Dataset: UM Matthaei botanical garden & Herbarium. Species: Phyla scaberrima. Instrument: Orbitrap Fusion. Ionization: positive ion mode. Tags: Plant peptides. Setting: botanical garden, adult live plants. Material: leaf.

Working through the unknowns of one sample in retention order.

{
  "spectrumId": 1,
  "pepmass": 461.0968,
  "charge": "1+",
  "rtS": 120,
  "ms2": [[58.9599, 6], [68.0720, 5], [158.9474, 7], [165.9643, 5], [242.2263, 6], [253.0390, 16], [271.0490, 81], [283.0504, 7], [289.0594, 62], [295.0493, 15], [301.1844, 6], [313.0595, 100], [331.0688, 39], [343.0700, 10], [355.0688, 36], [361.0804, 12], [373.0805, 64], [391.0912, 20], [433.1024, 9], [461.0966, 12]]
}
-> Likely metal adduct ion.

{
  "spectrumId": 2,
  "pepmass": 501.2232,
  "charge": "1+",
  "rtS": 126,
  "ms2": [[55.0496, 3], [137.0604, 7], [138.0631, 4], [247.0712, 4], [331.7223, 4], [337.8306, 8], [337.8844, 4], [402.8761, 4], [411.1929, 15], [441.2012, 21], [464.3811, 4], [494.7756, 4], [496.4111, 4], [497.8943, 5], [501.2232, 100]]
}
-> Ion formula C26H33N2O8+; adduct and structure open. A better scan would help confirm this.

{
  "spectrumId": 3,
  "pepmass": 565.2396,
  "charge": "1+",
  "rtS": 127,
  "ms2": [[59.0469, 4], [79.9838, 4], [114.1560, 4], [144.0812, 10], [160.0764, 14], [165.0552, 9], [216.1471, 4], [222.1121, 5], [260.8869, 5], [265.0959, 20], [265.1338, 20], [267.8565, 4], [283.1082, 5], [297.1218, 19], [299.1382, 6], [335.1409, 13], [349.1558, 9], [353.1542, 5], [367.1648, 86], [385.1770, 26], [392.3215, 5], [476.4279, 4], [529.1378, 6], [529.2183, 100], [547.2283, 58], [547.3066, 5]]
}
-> Tentative composition C27H37N2O11+.
Assigned peaks: m/z 144.0812 C10H10N+ | m/z 160.0764 C10H10NO+ | m/z 165.0552 C9H9O3+ | m/z 222.1121 C12H16NO3+ | m/z 265.1338 C17H17N2O+ | m/z 283.1082 C16H15N2O3+ | m/z 297.1218 C14H19NO6+• | m/z 299.1382 C17H19N2O3+ | m/z 353.1542 C25H21O2+ | m/z 367.1648 C21H23N2O4+ (C6H14O7 lost) | m/z 385.1770 C21H25N2O5+ (C6H12O6 lost) | m/z 529.2183 C27H33N2O9+ (2 H2O lost) | m/z 547.2283 C27H35N2O10+ (H2O lost)

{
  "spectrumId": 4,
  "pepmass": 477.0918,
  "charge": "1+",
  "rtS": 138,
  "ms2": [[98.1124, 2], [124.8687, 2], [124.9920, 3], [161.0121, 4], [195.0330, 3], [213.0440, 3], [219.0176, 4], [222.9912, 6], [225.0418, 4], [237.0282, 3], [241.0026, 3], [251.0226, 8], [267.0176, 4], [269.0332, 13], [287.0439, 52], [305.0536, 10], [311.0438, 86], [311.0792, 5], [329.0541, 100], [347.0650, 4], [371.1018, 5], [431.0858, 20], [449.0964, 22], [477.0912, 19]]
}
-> Losses from the precursor: CO to 449.0964, CH2O2 to 431.0858.

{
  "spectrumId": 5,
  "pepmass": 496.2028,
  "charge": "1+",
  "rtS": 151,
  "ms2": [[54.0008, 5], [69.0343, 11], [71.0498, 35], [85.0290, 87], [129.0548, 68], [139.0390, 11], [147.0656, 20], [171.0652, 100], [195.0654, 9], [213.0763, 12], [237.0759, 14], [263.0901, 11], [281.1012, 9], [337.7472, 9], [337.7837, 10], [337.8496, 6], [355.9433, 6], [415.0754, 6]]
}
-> Tentatively COc1cc(OC2OC(COC3OC(C)C(O)C(O)C3O)C(O)C(O)C2O)cc(O)c1OC or a related isomer (C20H30O13, [M+NH4]+). Class: Organooxygen compounds.
Assigned peaks: m/z 69.0343 C4H5O+ | m/z 71.0498 C4H7O+ | m/z 85.0290 C4H5O2+ | m/z 129.0548 C6H9O3+ | m/z 139.0390 C7H7O3+ | m/z 147.0656 C6H11O4+ | m/z 171.0652 C8H11O4+ | m/z 195.0654 C10H11O4+ | m/z 213.0763 C10H13O5+ | m/z 237.0759 C12H13O5+
Chance of each structure for C20H30O13 [M+NH4]+: 0.12 COc1cc(OC2OC(COC3OC(C)C(O)C(O)C3O)C(O)C(O)C2O)cc(O)c1OC | 0.09 COc1cc(O)cc(OC)c1OC1OC(COC2OC(C)C(O)C(O)C2O)C(O)C(O)C1O | 0.06 COc1cc(OC2OC(COC3OC(C)C(O)C(O)C3O)C(O)C(O)C2O)cc(OC)c1O (in silico) | 0.73 something else

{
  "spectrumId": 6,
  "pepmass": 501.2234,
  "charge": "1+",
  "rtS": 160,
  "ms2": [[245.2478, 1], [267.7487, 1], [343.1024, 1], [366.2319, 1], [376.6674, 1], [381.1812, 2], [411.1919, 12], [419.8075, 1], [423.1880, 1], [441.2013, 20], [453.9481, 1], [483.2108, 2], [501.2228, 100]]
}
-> Likely formula C26H32N2O8 ([M+H]+, ion C26H33N2O8+).
Assigned peaks: m/z 381.1812 C22H25N2O4+ (C4H8O4 lost) | m/z 411.1919 C23H27N2O5+ (C3H6O3 lost) | m/z 441.2013 C24H29N2O6+ (C2H4O2 lost) | m/z 501.2228 precursor

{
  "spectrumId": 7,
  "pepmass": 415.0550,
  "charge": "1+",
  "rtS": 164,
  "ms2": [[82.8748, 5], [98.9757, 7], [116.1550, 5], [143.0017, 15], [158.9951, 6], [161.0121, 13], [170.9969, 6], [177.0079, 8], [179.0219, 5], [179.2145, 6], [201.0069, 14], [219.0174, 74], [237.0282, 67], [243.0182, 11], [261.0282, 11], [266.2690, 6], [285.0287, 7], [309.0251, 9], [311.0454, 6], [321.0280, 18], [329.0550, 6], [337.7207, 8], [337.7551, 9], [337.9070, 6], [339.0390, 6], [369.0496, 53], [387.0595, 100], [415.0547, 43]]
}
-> Likely metal adduct ion.

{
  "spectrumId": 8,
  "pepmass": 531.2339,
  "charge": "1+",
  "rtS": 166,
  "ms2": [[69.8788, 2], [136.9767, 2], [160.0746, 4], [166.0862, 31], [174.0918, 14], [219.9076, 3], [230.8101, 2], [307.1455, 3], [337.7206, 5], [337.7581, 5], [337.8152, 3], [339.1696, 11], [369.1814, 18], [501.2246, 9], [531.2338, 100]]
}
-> Likely formula C27H34N2O9 ([M+H]+, ion C27H35N2O9+).
Assigned peaks: m/z 166.0862 C9H12NO2+ | m/z 174.0918 C11H12NO+ | m/z 339.1696 C20H23N2O3+ (C7H12O6 lost) | m/z 369.1814 C21H25N2O4+ (C6H10O5 lost) | m/z 501.2246 C26H33N2O8+ (CH2O lost) | m/z 531.2338 precursor

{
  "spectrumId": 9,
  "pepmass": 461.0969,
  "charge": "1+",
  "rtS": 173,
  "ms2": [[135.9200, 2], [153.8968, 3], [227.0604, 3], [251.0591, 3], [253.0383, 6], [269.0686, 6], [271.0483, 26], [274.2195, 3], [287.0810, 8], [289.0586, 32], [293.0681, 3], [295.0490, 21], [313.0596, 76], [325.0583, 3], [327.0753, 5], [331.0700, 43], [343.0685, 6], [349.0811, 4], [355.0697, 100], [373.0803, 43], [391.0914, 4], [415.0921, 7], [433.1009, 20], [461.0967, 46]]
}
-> Likely metal adduct ion.

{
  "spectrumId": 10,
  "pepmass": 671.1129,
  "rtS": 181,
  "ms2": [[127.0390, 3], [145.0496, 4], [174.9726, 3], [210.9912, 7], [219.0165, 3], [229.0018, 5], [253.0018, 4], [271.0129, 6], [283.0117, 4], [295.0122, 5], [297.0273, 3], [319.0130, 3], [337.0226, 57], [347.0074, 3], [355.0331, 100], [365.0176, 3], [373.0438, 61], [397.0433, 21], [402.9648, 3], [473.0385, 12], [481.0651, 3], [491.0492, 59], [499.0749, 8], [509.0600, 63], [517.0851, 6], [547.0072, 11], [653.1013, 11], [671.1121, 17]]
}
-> Ranked ion formulas (unconfirmed): C27H28ClN2O16+ 0.16. Losses from the precursor: H2O to 653.1013, C6H10O5 to 509.0600, C6H12O6 to 491.0492.

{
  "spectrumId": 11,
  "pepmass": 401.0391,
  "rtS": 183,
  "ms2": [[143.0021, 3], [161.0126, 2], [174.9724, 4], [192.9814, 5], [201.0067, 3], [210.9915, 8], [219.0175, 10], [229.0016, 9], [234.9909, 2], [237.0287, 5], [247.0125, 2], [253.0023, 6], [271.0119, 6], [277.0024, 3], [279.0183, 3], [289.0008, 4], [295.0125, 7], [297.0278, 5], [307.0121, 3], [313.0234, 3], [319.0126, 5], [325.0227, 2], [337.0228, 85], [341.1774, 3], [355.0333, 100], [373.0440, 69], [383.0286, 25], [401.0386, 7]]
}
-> Losses from the precursor: H2O to 383.0286, CO to 373.0440, CH2O2 to 355.0333, CH2O2 + H2O to 337.0228.

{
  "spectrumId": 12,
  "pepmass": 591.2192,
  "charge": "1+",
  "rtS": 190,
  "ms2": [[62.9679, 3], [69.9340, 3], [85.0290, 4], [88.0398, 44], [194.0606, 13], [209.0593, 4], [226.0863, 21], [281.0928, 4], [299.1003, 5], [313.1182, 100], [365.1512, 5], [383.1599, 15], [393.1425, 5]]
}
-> Ranked ion formulas (unconfirmed): C28H35N2O12+ 0.15. Low-mass fragments fit 88.0398 C3H6NO2+.

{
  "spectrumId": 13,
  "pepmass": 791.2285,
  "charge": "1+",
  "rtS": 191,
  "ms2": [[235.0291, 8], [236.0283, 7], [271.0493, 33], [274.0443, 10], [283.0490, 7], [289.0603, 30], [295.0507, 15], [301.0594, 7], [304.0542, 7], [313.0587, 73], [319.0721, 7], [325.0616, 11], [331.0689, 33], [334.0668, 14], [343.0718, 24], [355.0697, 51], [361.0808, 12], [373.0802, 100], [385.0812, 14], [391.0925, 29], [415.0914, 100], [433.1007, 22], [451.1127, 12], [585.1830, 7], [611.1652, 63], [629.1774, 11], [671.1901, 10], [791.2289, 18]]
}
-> Losses from the precursor: C6H10O5 to 629.1774, C6H12O6 to 611.1652.

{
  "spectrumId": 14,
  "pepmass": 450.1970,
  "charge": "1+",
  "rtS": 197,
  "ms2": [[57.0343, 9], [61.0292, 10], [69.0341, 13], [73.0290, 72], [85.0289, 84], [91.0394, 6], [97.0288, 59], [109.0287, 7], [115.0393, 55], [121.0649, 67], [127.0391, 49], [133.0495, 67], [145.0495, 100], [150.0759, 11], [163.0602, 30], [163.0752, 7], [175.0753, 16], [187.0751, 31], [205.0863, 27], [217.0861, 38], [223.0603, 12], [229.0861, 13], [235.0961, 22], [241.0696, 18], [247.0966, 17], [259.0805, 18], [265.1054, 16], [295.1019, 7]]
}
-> Tentatively OCC1OC(OCCc2ccc(O)cc2)C(OC2OCC(O)C(O)C2O)C(O)C1O or a related isomer (C19H28O11, [M+NH4]+). Class: Organooxygen compounds.
Assigned peaks: m/z 57.0343 C3H5O+ | m/z 61.0292 C2H5O2+ | m/z 69.0341 C4H5O+ | m/z 73.0290 C3H5O2+ | m/z 85.0289 C4H5O2+ | m/z 91.0394 C3H7O3+ | m/z 97.0288 C5H5O2+ | m/z 109.0287 C6H5O2+ | m/z 115.0393 C5H7O3+ | m/z 121.0649 C8H9O+ | m/z 127.0391 C6H7O3+ | m/z 133.0495 C5H9O4+ | m/z 145.0495 C6H9O4+ | m/z 150.0759 C5H12NO4+ | m/z 163.0602 C6H11O5+ | m/z 163.0752 C10H11O2+ | m/z 175.0753 C11H11O2+ | m/z 187.0751 C12H11O2+ | m/z 205.0863 C12H13O3+ | m/z 217.0861 C13H13O3+ | m/z 223.0603 C11H11O5+ | m/z 229.0861 C14H13O3+ | m/z 235.0961 C13H15O4+ | m/z 247.0966 C14H15O4+ | m/z 259.0805 C11H15O7+ (C8H17NO4 lost) | m/z 295.1019 C11H19O9+ (C8H13NO2 lost)
Chance of each structure for C19H28O11 [M+NH4]+: 0.29 OCC1OC(OCCc2ccc(O)cc2)C(OC2OCC(O)C(O)C2O)C(O)C1O | 0.09 OCCc1ccc(OC2OC(COC3OCC(O)C(O)C3O)C(O)C(O)C2O)cc1 | 0.08 Oc1ccc(CCOC2OC(COC3OCC(O)C(O)C3O)C(O)C(O)C2O)cc1 | 0.03 Darendoside A, OCC1OC(OCCc2ccc(O)cc2)C(OC2OCC(O)(CO)C2O)C(O)C1O | 0.51 something else

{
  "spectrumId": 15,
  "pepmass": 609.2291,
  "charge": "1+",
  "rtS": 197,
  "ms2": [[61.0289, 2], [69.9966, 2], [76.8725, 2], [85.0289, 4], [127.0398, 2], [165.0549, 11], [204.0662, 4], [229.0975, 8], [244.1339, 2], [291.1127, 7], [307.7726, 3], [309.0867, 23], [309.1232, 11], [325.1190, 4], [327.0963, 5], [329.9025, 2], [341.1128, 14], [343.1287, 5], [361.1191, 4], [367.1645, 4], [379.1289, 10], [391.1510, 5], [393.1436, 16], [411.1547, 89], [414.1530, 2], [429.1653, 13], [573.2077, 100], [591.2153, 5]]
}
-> Likely formula C28H36N2O13 ([M+H]+, ion C28H37N2O13+).
Assigned peaks: m/z 165.0549 C9H9O3+ | m/z 204.0662 C11H10NO3+ | m/z 229.0975 C13H13N2O2+ | m/z 291.1127 C18H15N2O2+ | m/z 309.0867 C17H13N2O4+ | m/z 309.1232 C18H17N2O3+ | m/z 341.1128 C18H17N2O5+ | m/z 343.1287 C18H19N2O5+ | m/z 367.1645 C21H23N2O4+ | m/z 391.1510 C19H23N2O7+ | m/z 411.1547 C22H23N2O6+ (C6H14O7 lost) | m/z 429.1653 C22H25N2O7+ (C6H12O6 lost) | m/z 573.2077 C28H33N2O11+ (2 H2O lost)

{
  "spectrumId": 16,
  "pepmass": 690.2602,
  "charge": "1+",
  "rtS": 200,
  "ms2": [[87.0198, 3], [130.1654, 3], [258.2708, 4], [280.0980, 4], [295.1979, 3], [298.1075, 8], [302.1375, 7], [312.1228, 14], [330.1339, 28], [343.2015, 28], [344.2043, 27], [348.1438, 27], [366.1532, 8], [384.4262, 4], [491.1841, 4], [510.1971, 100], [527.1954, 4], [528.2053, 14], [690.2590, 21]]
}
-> Likely formula C30H43NO17 ([M+H]+, ion C30H44NO17+).
Assigned peaks: m/z 280.0980 C17H14NO3+ | m/z 298.1075 C17H16NO4+ | m/z 312.1228 C18H18NO4+ | m/z 330.1339 C18H20NO5+ | m/z 348.1438 C18H22NO6+ | m/z 510.1971 C24H32NO11+ (C6H12O6 lost) | m/z 528.2053 C21H36O15+• | m/z 690.2590 precursor

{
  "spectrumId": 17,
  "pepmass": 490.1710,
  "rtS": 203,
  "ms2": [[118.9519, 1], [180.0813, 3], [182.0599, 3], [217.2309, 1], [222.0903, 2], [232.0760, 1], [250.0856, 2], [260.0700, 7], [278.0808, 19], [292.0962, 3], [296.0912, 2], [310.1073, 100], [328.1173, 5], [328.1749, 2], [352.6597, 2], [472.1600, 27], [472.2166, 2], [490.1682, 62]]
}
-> Likely formula C24H27NO10 ([M+H]+, ion C24H28NO10+).
Assigned peaks: m/z 260.0700 C17H10NO2+ | m/z 278.0808 C17H12NO3+ | m/z 310.1073 C18H16NO4+ (C6H12O6 lost) | m/z 328.1173 C18H18NO5+ (C6H10O5 lost) | m/z 472.1600 C24H26NO9+ (H2O lost) | m/z 490.1682 precursor

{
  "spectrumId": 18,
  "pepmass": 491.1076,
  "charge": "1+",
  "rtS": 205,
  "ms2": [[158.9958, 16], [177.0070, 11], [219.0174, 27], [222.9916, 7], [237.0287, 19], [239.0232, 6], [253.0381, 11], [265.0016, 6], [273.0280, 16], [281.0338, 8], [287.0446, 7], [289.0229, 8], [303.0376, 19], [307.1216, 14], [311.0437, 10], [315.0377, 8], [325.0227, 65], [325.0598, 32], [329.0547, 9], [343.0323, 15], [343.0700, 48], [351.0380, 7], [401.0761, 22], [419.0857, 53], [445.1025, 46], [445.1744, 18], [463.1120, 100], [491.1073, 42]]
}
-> Losses from the precursor: CO to 463.1120, CH2O2 to 445.1025.

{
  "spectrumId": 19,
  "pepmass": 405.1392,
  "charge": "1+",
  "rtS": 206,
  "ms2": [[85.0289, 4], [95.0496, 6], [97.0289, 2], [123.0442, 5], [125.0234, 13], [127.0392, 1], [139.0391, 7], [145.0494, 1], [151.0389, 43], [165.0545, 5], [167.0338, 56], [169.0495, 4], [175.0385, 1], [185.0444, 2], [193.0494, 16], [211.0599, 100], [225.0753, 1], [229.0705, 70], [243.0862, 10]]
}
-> Tentatively Kingiside, COC(=O)C1=COC(OC2OC(CO)C(O)C(O)C2O)C2C(C)OC(=O)CC12 or a related isomer (C17H24O11, [M+H]+). Class: Organooxygen compounds.
Assigned peaks: m/z 85.0289 C4H5O2+ | m/z 95.0496 C6H7O+ | m/z 123.0442 C7H7O2+ | m/z 125.0234 C6H5O3+ | m/z 139.0391 C7H7O3+ | m/z 151.0389 C8H7O3+ | m/z 165.0545 C9H9O3+ | m/z 167.0338 C8H7O4+ | m/z 193.0494 C10H9O4+ | m/z 211.0599 C10H11O5+ (C7H14O6 lost) | m/z 229.0705 C10H13O6+ (C7H12O5 lost) | m/z 243.0862 C11H15O6+ (C6H10O5 lost)
Chance of each structure for C17H24O11 [M+H]+: 0.70 Kingiside, COC(=O)C1=COC(OC2OC(CO)C(O)C(O)C2O)C2C(C)OC(=O)CC12 | 0.06 COC(=O)C1=COC(OC2OC(CO)C(O)C(O)C2O)C(C2CO2)C1CC=O | 0.24 something else
